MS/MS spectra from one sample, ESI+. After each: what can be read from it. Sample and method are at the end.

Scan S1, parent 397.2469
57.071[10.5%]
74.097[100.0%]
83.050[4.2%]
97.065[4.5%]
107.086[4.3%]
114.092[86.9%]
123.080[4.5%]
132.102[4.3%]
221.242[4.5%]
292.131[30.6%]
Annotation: Small ions: 114.092 C6H12NO+, 74.097 C4H12N+. RT = 4.9 min

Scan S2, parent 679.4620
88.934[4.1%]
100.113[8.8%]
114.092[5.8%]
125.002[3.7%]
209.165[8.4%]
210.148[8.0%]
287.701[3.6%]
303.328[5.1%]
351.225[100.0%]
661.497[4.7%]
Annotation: Tentative composition C34H64N4NaO8+. This ion alone may not settle the call. Estimated probability 0.69. RT = 5.0 min.
Peak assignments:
- 100.113 C6H14N+
- 114.092 C6H12NO+
- 209.165 C12H21N2O+
- 351.225 C14H31N4O6+

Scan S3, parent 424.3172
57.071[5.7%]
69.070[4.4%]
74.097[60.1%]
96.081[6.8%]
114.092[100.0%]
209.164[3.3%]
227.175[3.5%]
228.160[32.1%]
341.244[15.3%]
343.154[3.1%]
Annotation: Candidate ion formulas, none certain: C23H42N3O4+ 0.76. If right, neutral C23H41N3O4, [M+H]+. Under C23H42N3O4+: fragment formulas: 341.244 C18H33N2O4+, 228.160 C12H22NO3+, 114.092 C6H12NO+, 96.081 C6H10N+, 74.097 C4H12N+, 69.070 C5H9+, 57.071 C4H9+. RT = 5.0 min

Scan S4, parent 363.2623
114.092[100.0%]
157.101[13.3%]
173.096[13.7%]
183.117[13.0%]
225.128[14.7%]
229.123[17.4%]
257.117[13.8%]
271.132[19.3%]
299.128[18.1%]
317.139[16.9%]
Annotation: Small ions: 157.101 C12H13+, 114.092 C6H12NO+. RT = 5.0 min

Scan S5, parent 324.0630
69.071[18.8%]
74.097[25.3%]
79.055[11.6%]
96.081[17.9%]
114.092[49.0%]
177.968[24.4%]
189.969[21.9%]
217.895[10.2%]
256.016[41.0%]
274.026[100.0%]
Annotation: Small ions: 114.092 C6H12NO+, 96.081 C6H10N+, 74.097 C4H12N+, 69.071 C5H9+. RT = 5.1 min

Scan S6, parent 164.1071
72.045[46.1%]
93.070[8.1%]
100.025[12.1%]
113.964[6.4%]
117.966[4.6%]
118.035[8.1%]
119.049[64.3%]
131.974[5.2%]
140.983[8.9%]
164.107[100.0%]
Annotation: Losses from the precursor: C2H7N to 119.049. Candidate ion formulas, none certain: C10H14NO+ 0.77. If right, neutral C10H13NO, [M+H]+. Under C10H14NO+: fragments: 119.049 C8H7O+, 93.070 C7H9+, 72.045 C3H6NO+. RT = 5.1 min

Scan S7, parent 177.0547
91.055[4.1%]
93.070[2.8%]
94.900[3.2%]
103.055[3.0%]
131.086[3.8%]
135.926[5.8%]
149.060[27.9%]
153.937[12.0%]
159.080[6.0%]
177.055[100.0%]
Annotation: Likely formula C10H8O3 ([M+H]+, ion C10H9O3+). Estimated probability 0.79. RT = 5.1 min.
Peak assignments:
- 91.055 C7H7+
- 93.070 C7H9+
- 103.055 C8H7+
- 149.060 C9H9O2+
- 177.055 precursor

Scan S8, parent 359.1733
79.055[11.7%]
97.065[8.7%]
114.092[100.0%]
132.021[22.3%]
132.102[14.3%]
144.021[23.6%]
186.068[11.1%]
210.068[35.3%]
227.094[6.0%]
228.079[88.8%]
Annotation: Small ions: 132.102 C6H14NO2+, 114.092 C6H12NO+, 97.065 C6H9O+, 79.055 C6H7+. RT = 5.2 min

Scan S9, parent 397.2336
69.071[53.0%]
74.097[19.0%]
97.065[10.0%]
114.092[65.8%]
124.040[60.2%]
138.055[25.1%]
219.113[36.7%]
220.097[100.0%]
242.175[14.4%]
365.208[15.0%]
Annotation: Likely formula C20H32N2O6 ([M+H]+, ion C20H33N2O6+). Estimated probability 0.79. RT = 5.3 min.
Peak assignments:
- 69.071 C5H9+
- 74.097 C4H12N+
- 97.065 C6H9O+
- 114.092 C6H12NO+
- 124.040 C6H6NO2+
- 138.055 C7H8NO2+
- 219.113 C12H15N2O2+
- 220.097 C12H14NO3+
- 242.175 C13H24NO3+
- 365.208 C19H29N2O5+

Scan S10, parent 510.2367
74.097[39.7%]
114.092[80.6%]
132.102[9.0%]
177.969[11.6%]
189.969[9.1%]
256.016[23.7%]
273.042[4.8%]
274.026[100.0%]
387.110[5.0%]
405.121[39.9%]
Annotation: Small ions: 132.102 C6H14NO2+, 114.092 C6H12NO+, 74.097 C4H12N+. RT = 5.4 min

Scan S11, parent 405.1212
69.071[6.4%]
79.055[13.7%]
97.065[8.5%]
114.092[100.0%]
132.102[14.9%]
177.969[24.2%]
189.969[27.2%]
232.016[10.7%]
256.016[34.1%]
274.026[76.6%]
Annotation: Small ions: 132.102 C6H14NO2+, 114.092 C6H12NO+, 97.065 C6H9O+, 79.055 C6H7+, 69.071 C5H9+. RT = 5.4 min

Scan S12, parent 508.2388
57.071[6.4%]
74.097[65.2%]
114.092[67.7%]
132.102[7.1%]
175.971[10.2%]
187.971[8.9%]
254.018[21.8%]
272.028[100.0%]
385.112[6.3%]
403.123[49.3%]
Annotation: Small ions: 132.102 C6H14NO2+, 114.092 C6H12NO+, 74.097 C4H12N+. RT = 5.4 min

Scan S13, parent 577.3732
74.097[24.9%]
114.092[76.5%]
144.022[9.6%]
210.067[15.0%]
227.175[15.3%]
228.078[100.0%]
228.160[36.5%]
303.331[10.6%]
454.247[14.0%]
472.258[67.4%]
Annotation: Small ions: 114.092 C6H12NO+, 74.097 C4H12N+. RT = 5.5 min

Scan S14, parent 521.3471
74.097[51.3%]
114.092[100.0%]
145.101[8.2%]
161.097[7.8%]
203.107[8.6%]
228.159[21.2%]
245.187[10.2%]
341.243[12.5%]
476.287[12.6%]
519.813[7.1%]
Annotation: Small ions: 114.092 C6H12NO+, 74.097 C4H12N+. RT = 5.5 min

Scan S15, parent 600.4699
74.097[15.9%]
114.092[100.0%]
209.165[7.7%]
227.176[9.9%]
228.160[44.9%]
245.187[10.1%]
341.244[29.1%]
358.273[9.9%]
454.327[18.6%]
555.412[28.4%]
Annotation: Small ions: 114.092 C6H12NO+, 74.097 C4H12N+. Candidate ion formulas, none certain: C34H63N3NaO4+ 0.14. RT = 5.6 min

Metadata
Source given for the study: environmental samples
Acquired on: Q Exactive
Setting: shipboard incubation experiment
Method: LC-MS/MS positive mode, Q Exactive
Material: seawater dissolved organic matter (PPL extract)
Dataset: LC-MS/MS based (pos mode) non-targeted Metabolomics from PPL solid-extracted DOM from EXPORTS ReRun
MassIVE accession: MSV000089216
